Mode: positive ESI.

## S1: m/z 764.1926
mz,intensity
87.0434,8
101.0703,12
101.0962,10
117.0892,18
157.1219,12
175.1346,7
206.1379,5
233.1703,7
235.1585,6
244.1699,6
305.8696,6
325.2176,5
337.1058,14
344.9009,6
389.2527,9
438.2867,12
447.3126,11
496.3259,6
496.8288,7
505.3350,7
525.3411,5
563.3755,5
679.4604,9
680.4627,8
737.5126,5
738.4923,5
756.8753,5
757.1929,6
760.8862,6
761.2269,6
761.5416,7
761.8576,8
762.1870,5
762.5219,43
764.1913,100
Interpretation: Low-mass fragments fit 157.1219 C9H17O2+, 101.0703 C4H9N2O+, 87.0434 C4H7O2+. No formula scored well. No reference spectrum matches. It comes off at 554 s.

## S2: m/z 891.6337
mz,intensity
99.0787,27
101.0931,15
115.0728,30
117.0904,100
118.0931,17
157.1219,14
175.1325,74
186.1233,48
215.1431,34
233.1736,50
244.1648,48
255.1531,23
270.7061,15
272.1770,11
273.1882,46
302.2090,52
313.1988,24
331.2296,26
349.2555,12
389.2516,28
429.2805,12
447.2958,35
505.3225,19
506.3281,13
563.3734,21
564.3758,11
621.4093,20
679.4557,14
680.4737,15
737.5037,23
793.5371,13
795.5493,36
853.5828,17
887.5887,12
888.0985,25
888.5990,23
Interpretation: Low-mass fragments fit 157.1219 C9H17O2+, 117.0904 C6H13O2+. No formula scored well. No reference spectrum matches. It comes off at 557 s.

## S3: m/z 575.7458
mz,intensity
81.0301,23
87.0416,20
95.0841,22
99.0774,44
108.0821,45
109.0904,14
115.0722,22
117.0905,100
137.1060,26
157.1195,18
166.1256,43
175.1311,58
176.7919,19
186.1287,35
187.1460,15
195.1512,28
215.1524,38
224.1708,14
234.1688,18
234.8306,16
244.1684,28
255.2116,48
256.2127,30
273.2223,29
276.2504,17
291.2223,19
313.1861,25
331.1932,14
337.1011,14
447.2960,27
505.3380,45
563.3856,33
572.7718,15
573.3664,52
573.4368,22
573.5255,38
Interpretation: Low-mass fragments fit 137.1060 C8H13N2+, 117.0905 C6H13O2+. No formula scored well. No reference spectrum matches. It comes off at 550 s.

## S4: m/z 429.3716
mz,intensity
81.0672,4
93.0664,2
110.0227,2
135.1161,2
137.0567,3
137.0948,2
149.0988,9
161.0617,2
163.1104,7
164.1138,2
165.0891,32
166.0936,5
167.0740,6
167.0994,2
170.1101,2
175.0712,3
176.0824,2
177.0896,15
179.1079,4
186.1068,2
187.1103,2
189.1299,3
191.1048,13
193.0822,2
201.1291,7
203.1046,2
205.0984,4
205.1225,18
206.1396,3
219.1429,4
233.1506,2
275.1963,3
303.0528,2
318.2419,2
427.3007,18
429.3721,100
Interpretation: Best ion formula, uncertain: C29H49O2+. It comes off at 553 s.

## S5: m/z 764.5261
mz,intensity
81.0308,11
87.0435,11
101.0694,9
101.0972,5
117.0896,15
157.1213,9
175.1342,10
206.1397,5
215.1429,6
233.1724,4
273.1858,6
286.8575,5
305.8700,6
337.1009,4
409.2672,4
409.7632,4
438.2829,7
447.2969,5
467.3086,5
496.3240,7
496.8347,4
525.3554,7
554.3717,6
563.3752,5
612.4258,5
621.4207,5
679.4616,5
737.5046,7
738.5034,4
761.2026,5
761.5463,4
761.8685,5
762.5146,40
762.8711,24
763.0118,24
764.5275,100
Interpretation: Low-mass fragments fit 157.1213 C9H17O2+, 87.0435 C4H7O2+. No formula scored well. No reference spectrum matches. It comes off at 554 s.

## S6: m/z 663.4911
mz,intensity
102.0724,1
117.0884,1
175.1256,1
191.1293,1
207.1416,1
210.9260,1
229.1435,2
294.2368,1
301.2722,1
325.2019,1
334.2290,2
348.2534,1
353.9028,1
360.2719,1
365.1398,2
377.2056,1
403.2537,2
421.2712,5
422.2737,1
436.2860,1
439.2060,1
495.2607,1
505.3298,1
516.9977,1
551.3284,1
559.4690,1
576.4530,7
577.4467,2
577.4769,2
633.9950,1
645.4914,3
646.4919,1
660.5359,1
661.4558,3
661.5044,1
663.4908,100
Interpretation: Best ion formula, uncertain: C36H68N2NaO7+. This scan alone may not settle the call. It comes off at 551 s.

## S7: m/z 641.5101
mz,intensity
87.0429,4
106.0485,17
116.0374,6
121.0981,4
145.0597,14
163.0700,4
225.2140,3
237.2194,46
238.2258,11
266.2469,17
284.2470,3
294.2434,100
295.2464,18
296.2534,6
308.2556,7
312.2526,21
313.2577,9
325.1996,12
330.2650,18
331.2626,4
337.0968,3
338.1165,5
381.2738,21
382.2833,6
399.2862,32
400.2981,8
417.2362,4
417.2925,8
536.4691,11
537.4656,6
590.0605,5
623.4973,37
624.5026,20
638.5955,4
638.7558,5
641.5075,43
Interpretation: Ion formula C36H69N2O7+; adduct and structure open. Likely class: Carboxylic acids and derivatives. It comes off at 551 s.
Peak formulas, by exact mass: 106.0485 C3H8NO3+ | 145.0597 C5H9N2O3+ | 237.2194 C16H29O+ | 266.2469 C17H32NO+ | 308.2556 C19H34NO2+ | 312.2526 C18H34NO3+ | 325.1996 C18H29O5+ | 330.2650 C21H34N2O+• | 381.2738 C21H37N2O4+ | 417.2925 C21H41N2O6+ | 623.4973 C36H67N2O6+ (H2O lost) | 624.5026 C36H68N2O6+• | 641.5075 C36H69N2O7+ precursor

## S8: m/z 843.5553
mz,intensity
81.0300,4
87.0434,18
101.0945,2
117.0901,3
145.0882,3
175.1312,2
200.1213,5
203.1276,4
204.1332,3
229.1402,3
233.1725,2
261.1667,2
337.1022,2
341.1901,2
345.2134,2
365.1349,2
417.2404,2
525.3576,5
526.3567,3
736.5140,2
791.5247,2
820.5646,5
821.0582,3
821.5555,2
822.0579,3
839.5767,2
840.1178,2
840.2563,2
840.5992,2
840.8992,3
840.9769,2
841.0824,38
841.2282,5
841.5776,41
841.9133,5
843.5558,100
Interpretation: Low-mass fragments fit 117.0901 C6H13O2+, 87.0434 C4H7O2+. No formula scored well. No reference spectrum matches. It comes off at 550 s.

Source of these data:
Sample origin: Homo sapiens
MS platform: maXis
Material: feces
Title: Danone fermentation study
